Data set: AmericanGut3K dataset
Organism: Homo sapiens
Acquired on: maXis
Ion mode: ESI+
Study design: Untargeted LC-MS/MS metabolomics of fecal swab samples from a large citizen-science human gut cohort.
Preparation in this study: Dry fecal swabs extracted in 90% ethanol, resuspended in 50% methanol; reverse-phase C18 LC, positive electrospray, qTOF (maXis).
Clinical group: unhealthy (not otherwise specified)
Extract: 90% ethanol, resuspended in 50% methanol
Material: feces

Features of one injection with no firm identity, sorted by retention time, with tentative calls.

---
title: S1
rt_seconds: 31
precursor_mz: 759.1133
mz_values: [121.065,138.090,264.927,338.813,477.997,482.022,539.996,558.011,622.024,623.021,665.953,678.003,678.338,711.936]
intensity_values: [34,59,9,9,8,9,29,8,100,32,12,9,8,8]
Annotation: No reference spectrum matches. Formula: undetermined. Small ions: 121.065 C8H9O+.

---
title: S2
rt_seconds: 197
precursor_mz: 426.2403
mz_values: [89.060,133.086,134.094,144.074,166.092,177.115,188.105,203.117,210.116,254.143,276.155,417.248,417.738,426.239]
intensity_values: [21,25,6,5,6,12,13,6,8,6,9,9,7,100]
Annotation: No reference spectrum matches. Formula: undetermined. Small ions: 89.060 C4H9O2+.

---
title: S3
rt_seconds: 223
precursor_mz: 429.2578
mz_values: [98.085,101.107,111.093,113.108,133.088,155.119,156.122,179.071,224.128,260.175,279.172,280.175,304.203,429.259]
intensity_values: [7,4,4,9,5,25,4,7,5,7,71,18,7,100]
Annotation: [M+Na]+ of C24H38O5; a weak lead is 3-alpha-7-beta-12-keto, CC(CCC(=O)O)C1CCC2C3C(O)CC4CC(O)CCC4(C)C3CC(=O)C12C or something close to it. Another ion of the same compound would help confirm this.
Fragment ions: 179.071 C10H11O3+ | 279.172 C18H24NaO+ | 429.259 C24H38NaO5+ precursor

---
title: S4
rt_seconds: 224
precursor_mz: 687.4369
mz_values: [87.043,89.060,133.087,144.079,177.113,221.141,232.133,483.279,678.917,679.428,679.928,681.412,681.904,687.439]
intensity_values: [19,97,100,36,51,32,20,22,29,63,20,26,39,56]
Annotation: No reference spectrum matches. Formula: undetermined. Small ions: 89.060 C4H9O2+, 87.043 C4H7O2+.

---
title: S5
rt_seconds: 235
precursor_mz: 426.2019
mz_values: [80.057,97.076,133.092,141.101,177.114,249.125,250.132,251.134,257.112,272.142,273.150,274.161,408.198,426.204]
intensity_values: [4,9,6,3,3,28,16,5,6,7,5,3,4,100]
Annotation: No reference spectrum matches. Formula: undetermined. Small ions: 97.076 C5H9N2+.

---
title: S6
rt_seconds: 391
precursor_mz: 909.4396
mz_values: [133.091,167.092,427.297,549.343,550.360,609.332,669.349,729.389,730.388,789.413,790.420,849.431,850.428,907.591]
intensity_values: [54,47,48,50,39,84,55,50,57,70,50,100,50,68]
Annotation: Tentative composition C44H70NaO18+. A better scan would help confirm this.

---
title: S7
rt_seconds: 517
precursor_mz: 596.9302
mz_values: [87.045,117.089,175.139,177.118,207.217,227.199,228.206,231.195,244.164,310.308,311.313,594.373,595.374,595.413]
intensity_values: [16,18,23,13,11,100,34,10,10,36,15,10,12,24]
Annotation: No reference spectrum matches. Formula: undetermined.

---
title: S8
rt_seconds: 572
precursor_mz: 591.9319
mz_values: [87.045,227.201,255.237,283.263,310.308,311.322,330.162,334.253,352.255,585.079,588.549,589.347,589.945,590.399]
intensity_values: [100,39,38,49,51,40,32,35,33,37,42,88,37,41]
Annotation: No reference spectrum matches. Formula: undetermined.

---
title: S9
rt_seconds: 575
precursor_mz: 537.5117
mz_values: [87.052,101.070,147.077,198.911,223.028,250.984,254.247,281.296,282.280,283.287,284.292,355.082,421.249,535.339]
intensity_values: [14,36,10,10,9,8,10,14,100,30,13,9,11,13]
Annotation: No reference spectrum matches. Formula: undetermined. Small ions: 101.070 C4H9N2O+.
